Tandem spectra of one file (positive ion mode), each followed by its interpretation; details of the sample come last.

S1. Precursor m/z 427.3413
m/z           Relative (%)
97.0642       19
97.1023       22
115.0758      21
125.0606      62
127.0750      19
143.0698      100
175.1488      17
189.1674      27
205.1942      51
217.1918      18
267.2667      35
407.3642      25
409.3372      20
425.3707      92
Small ions: 125.0606 C7H9O2+, 97.1023 C7H13+. It comes off at 8.3 min.

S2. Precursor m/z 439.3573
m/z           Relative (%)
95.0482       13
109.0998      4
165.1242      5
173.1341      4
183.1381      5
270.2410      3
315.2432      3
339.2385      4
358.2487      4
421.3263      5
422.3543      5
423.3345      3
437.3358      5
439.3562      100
Tentative composition C30H47O2+. It comes off at 8.3 min.

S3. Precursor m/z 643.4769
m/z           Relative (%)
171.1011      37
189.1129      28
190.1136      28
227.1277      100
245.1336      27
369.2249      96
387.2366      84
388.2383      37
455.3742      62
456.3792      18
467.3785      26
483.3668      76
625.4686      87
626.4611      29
Tentative composition C36H67O9+. It comes off at 8.3 min.
Peak assignments: 171.1011: C9H15O3+; 189.1129: C9H17O4+; 227.1277: C12H19O4+; 245.1336: C19H17+; 369.2249: C20H33O6+; 387.2366: C20H35O7+; 455.3742: C27H51O5+; 483.3668: C28H51O6+; 625.4686: C36H65O8+ loss of H2O

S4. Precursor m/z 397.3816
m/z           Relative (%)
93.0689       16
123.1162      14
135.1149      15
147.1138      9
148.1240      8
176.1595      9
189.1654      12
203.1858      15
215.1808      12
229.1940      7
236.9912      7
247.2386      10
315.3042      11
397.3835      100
Composition C29H49+; not identified further. This scan alone may not settle the call. It comes off at 8.3 min.

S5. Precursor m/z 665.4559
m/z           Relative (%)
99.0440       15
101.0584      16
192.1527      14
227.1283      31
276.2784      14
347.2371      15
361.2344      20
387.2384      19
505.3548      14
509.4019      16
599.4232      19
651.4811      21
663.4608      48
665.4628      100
Composition C36H66NaO9+; not identified further. Another ion of the same compound would help confirm this. It comes off at 8.3 min.

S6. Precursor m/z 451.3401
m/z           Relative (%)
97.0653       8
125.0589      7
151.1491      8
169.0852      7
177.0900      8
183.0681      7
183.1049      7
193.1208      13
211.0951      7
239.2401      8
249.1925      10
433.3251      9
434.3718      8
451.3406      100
Tentative composition C27H47O5+. It comes off at 8.3 min.

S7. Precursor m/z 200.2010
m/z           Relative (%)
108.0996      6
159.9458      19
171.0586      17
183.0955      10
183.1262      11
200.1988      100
Composition C12H26NO+; not identified further. This scan alone may not settle the call. It comes off at 8.3 min.

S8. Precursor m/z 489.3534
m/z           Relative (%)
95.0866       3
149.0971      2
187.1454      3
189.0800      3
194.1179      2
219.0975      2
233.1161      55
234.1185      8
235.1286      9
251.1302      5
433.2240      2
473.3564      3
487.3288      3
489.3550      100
Ion C28H50NaO5+, likely [M+Na]+ of C28H50O5; structure open. It comes off at 8.4 min.
Peak assignments: 95.0866: C7H11+; 149.0971: C10H13O+; 219.0975: C11H16NaO3+; 235.1286: C12H20NaO3+; 489.3550: C28H50NaO5+ precursor

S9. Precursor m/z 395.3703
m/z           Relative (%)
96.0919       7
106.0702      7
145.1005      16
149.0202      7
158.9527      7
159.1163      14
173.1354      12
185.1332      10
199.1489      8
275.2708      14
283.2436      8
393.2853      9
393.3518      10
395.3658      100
Small ions: 159.1163 C12H15+. It comes off at 8.4 min.

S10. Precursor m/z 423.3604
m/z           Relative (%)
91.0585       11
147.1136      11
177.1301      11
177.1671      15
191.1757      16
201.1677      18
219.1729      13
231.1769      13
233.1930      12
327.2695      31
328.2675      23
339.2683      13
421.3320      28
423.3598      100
Tentative composition C30H47O+. This scan alone may not settle the call. Some main peaks are unassigned, so the spectrum may be mixed. It comes off at 8.4 min.

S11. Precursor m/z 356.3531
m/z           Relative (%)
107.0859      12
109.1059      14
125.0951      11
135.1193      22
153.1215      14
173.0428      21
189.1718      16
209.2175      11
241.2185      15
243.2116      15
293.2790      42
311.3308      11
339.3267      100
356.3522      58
Tentative composition C22H46NO2+. It comes off at 8.4 min.

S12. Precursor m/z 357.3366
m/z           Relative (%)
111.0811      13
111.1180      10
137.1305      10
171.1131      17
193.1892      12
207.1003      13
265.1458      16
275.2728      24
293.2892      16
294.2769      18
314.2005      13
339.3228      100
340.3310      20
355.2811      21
Tentative composition C22H45O3+. It comes off at 8.5 min.
Peak assignments: 111.0811: C7H11O+; 275.2728: C20H35+ loss of C2H10O3; 339.3228: C22H43O2+ loss of H2O
Possible structures for C22H44O3 [M+H]+ (probability): 9-hydroxydocosanoic acid, CCCCCCCCCCCCCC(O)CCCCCCCC(=O)O 30%; 17-hydroxydocosanoic acid, CCCCCC(O)CCCCCCCCCCCCCCCC(=O)O 5%; none of these 65%

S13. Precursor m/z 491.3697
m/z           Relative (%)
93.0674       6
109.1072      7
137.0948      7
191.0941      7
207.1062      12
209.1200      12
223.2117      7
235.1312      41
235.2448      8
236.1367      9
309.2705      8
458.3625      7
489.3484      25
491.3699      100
Tentative composition C30H51O5+. This scan alone may not settle the call. It comes off at 8.5 min.

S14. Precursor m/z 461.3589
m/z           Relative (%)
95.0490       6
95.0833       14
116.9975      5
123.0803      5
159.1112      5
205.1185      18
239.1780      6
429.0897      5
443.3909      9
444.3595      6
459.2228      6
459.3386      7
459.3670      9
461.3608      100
No annotation. It comes off at 8.5 min.

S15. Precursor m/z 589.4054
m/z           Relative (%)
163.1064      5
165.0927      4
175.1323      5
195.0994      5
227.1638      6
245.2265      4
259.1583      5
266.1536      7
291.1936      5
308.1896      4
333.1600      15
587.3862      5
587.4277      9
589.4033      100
Small ions: 163.1064 C6H15N2O3+. It comes off at 8.5 min.

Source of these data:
Instrument: maXis
Study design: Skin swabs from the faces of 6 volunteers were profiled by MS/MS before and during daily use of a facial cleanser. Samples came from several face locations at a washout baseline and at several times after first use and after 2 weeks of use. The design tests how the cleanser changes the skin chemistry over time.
Run type: blank
Study: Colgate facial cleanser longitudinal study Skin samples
Keywords: Facial cleanser, skin, temporal
